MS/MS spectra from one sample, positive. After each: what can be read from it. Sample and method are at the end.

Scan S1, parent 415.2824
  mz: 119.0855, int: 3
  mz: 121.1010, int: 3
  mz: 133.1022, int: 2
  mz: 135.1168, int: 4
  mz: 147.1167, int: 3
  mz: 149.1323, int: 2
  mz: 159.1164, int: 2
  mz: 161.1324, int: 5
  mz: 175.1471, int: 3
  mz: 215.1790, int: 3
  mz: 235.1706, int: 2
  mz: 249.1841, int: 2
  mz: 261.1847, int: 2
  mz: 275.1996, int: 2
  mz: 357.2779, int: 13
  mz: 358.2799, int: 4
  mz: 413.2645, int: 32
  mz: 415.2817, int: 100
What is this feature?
The ion is C24H40NaO4+. Retention time: 6.0 min.

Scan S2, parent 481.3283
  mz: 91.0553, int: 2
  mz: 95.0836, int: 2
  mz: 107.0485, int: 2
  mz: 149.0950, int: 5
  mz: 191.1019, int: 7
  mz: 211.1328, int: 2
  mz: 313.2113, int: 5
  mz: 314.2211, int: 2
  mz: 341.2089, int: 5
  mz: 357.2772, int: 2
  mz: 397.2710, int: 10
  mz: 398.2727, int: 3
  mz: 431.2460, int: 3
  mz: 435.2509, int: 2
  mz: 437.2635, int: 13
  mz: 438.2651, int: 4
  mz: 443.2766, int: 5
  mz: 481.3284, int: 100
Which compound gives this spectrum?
By mass alone: 91.0553 C7H7+. Often a marker: 91.0553 (benzyl or tropylium); isomers are possible. Retention time: 6.1 min.

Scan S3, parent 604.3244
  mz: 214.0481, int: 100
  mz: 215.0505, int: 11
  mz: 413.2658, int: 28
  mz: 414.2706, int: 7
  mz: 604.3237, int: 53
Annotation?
Best ion formula, uncertain: C34H47NNaO7+. Confidence 0.64. Retention time: 6.2 min.
Peak formulas, by exact mass: 214.0481 C10H9NNaO3+ | 604.3237 C34H47NNaO7+ (precursor)
Ranked candidates for C34H47NO7 [M+Na]+: 0.23 CC(CCC(=O)O)C1CCC2C3C(O)CC4CC(OC(=O)CC5C(=O)Nc6ccccc65)CCC4(C)C3CC(O)C12C (in silico) | 0.77 something else

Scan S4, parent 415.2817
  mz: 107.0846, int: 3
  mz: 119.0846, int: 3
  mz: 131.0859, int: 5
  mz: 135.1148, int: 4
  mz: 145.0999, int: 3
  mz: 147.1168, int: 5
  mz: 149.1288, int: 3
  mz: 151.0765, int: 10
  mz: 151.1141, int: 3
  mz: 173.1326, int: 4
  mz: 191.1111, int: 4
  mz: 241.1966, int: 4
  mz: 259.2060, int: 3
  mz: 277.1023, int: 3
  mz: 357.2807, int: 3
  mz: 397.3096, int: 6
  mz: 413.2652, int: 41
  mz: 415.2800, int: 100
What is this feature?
Best ion formula, uncertain: C24H40NaO4+. Retention time: 6.2 min.

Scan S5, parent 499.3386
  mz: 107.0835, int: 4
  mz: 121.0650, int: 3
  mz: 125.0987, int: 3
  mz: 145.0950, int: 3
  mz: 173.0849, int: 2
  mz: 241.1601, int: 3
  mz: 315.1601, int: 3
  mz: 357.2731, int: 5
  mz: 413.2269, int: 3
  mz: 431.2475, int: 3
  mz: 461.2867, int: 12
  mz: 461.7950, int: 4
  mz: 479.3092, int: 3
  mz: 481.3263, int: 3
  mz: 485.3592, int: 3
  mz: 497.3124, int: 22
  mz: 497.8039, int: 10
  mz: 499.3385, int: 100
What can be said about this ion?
Neutral losses: H2O to 481.3263. Retention time: 6.2 min.

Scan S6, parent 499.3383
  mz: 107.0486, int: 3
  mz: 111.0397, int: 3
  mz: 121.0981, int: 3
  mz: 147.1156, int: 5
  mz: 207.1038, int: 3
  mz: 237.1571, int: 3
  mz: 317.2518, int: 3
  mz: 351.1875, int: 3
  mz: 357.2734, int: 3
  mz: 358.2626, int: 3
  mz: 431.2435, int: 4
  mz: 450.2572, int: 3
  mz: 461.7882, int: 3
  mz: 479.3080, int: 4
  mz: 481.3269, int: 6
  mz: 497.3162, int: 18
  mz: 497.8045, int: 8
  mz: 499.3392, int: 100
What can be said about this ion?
Neutral losses: H2O to 481.3269. Retention time: 6.3 min.

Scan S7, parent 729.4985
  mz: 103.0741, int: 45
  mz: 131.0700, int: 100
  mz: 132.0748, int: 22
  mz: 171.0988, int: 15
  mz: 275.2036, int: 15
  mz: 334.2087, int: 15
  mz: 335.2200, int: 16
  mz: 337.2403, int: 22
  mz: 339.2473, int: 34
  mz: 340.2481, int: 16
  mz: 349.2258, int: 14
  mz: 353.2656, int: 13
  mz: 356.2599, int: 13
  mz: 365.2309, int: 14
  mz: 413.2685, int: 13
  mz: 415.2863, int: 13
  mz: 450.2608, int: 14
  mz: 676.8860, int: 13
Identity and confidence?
Best ion formula, uncertain: C36H73O14+. This scan alone may not settle the call. Some main peaks are unassigned, so the spectrum may be mixed. Retention time: 6.3 min.

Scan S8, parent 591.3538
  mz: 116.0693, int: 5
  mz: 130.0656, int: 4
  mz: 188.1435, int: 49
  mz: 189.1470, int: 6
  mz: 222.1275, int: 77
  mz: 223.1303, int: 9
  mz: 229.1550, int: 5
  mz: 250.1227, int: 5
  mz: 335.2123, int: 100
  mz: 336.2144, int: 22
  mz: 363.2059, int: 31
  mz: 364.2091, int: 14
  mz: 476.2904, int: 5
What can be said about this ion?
Best ion formula, uncertain: C34H47N4O5+. Confidence 0.63. Retention time: 6.3 min.
Peak formulas, by exact mass: 130.0656 C9H8N+ | 188.1435 C13H18N+ | 222.1275 C16H16N+ | 229.1550 C11H21N2O3+ | 250.1227 C17H16NO+ | 335.2123 C22H27N2O+ | 476.2904 C29H38N3O3+

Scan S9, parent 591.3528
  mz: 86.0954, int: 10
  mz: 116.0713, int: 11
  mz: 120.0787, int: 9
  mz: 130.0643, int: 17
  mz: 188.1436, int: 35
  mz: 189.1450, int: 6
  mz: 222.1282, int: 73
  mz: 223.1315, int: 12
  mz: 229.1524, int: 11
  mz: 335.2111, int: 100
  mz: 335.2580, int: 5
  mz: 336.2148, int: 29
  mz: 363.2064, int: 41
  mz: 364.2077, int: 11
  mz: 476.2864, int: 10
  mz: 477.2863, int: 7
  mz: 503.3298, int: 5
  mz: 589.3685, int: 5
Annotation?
Best ion formula, uncertain: C34H47N4O5+. Confidence 0.63. Retention time: 6.4 min.
Peak formulas, by exact mass: 86.0954 C5H12N+ | 116.0713 C5H10NO2+ | 130.0643 C9H8N+ | 188.1436 C13H18N+ | 222.1282 C16H16N+ | 335.2111 C22H27N2O+ | 335.2580 C21H35O3+ | 363.2064 C23H27N2O2+ | 503.3298 C32H43N2O3+

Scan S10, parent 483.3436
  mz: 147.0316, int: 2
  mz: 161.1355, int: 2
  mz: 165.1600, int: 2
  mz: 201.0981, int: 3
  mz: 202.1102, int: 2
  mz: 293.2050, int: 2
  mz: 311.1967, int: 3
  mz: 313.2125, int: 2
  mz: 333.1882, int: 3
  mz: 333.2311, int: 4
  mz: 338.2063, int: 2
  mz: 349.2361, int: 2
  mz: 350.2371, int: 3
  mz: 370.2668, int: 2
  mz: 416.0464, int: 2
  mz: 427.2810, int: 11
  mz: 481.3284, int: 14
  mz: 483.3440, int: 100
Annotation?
Best ion formula, uncertain: C29H48NaO4+. This scan alone may not settle the call. Retention time: 6.7 min.

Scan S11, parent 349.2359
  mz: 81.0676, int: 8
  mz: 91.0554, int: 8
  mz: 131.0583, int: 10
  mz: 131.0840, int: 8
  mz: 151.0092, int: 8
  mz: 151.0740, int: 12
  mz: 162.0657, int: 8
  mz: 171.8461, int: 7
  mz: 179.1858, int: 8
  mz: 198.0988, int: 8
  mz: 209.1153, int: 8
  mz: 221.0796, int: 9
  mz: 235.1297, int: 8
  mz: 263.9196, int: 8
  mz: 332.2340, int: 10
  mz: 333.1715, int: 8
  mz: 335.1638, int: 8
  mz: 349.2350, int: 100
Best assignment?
Best ion formula, uncertain: C21H33O4+. Retention time: 6.8 min.

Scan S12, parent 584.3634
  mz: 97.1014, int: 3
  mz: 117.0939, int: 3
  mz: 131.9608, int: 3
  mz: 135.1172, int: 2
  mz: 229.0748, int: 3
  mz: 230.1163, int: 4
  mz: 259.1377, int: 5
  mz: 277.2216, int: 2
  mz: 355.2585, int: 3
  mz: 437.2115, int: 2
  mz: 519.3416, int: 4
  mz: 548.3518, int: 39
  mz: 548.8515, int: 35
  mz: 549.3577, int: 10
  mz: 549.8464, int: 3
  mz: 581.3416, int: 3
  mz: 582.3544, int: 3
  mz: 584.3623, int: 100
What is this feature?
By mass alone: 135.1172 C10H15+, 97.1014 C7H13+. Retention time: 6.9 min.

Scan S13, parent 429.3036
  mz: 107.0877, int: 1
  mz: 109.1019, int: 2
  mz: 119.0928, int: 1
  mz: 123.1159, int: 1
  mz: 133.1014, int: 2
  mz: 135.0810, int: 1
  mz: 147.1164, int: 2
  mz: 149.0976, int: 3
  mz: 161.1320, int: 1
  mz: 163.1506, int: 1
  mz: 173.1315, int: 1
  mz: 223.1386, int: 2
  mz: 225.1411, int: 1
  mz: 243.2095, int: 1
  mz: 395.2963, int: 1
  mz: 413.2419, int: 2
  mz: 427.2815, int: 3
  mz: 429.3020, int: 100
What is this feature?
Best ion formula, uncertain: C27H41O4+. This scan alone may not settle the call. Retention time: 7.0 min.

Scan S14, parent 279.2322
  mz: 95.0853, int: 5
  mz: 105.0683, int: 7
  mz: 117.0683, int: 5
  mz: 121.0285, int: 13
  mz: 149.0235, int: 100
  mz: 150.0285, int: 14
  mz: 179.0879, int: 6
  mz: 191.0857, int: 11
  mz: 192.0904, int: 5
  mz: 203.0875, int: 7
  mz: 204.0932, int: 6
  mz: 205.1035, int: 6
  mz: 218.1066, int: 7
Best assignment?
Best ion formula, uncertain: C18H31O2+. This scan alone may not settle the call. Some main peaks are unassigned, so the spectrum may be mixed. Retention time: 7.1 min.

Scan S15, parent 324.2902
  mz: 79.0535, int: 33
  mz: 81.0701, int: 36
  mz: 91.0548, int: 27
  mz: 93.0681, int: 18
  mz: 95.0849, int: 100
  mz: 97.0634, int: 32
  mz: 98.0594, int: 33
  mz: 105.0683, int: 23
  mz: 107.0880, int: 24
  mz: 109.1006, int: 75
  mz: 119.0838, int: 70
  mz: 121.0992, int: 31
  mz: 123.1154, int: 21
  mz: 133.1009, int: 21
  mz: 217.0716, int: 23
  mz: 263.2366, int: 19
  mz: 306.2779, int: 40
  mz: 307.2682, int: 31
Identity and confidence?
The ion is C20H38NO2+. Retention time: 7.2 min.

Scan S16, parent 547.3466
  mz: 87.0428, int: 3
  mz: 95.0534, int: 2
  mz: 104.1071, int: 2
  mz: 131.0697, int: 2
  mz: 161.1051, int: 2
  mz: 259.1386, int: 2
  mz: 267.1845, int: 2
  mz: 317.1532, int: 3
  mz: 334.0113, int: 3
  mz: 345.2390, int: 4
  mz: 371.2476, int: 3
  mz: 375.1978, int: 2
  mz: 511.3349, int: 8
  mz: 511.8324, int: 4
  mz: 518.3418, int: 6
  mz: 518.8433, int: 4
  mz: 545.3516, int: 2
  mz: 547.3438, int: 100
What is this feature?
By mass alone: 104.1071 C5H14NO+, 87.0428 C4H7O2+. Often a marker: 104.1071 (choline); isomers are possible. Retention time: 7.3 min.

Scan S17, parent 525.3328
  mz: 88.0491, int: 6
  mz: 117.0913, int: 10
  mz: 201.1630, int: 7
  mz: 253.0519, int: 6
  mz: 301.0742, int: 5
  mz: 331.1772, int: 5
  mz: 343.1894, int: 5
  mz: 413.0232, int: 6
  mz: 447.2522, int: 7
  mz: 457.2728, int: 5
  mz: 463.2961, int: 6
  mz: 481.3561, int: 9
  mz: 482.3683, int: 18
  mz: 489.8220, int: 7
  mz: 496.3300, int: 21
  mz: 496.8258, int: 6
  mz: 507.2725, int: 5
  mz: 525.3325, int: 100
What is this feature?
Neutral losses: C5H8 to 457.2728. Retention time: 7.3 min.

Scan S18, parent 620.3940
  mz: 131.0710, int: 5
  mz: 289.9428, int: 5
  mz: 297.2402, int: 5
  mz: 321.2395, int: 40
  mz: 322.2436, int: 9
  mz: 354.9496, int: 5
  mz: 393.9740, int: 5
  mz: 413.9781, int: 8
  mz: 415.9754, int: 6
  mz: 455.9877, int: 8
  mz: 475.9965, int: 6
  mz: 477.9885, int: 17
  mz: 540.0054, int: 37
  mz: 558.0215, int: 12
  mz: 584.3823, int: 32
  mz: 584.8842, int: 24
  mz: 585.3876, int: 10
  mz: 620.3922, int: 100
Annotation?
Best ion formula, uncertain: C38H54NO6+. This spectrum alone may not be enough to confirm it. Retention time: 7.4 min.

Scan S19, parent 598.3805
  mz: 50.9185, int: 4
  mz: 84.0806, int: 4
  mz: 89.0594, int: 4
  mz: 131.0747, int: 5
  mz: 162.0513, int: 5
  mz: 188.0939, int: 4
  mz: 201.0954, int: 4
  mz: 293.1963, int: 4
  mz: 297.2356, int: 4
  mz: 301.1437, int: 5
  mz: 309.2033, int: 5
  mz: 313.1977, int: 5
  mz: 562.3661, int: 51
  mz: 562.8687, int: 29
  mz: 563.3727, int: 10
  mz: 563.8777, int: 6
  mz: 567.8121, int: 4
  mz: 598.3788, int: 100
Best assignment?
By mass alone: 89.0594 C4H9O2+, 84.0806 C5H10N+. Retention time: 7.4 min.

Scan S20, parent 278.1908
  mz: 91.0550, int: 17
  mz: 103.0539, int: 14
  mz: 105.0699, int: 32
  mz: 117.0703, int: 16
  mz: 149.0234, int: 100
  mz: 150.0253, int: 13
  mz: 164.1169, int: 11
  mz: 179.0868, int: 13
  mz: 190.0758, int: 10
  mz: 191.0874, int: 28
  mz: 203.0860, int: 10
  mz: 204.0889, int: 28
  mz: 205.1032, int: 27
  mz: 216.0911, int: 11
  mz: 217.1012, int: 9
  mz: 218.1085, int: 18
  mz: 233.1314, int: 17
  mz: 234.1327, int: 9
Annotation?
The ion is C20H24N+. Some main peaks are unassigned, so the spectrum may be mixed. Retention time: 7.6 min.

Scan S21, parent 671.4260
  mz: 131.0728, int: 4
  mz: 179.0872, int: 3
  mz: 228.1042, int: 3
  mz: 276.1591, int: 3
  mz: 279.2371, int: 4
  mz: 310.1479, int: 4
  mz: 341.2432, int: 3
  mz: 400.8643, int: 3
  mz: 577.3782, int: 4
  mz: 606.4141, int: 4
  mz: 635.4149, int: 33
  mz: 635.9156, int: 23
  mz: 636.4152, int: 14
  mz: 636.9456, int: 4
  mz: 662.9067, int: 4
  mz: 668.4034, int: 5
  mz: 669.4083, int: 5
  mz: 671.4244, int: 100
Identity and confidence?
Unknown. Retention time: 7.6 min.

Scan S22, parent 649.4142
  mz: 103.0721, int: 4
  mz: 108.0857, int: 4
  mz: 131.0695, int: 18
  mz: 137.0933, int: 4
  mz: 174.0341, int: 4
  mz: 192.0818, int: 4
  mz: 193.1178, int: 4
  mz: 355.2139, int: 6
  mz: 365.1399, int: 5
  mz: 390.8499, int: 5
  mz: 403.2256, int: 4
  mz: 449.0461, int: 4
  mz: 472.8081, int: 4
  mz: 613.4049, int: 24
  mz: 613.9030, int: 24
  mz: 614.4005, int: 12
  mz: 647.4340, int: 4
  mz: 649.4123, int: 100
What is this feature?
No confident match or formula. Retention time: 7.6 min.

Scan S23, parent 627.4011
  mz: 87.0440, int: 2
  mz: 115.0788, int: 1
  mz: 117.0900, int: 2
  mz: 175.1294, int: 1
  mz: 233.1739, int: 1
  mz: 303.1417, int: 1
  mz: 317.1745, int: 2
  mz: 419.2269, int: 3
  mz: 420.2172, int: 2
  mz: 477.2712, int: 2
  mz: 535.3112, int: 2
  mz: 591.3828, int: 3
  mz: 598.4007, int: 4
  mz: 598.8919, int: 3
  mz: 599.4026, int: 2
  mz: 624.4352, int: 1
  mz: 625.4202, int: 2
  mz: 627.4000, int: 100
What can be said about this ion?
Neutral losses: 2 H2O to 591.3828. By mass alone: 87.0440 C4H7O2+. Retention time: 7.7 min.

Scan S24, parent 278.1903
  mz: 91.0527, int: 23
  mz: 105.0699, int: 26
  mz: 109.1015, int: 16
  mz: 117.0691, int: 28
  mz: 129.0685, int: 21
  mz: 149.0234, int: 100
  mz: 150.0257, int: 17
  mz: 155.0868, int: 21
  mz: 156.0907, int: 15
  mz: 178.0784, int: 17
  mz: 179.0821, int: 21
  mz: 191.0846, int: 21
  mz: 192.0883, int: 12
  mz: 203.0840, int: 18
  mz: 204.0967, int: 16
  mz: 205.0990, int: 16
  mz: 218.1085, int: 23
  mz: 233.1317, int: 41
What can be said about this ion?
The ion is C20H24N+. Some main peaks are unassigned, so the spectrum may be mixed. Retention time: 7.8 min.

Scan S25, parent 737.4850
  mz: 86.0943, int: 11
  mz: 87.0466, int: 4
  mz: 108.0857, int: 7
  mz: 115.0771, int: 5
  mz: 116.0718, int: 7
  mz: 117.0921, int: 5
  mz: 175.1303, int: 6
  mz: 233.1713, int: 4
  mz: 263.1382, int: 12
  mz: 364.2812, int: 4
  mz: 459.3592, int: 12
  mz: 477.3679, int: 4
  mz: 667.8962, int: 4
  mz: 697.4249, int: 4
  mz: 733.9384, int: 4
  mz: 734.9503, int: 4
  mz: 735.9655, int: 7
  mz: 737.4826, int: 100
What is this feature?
By mass alone: 117.0921 C6H13O2+, 116.0718 C5H10NO2+. Retention time: 7.8 min.

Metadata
Organism: Mus musculus
MS platform: maXis
Sample: material: feces; treatment: 2FL in drinking water; method: C18 reverse phase, positive ESI LC-MS/MS; treatment stage: Pre-treatment; time: d1 before treatment
Tags: Metabolomics
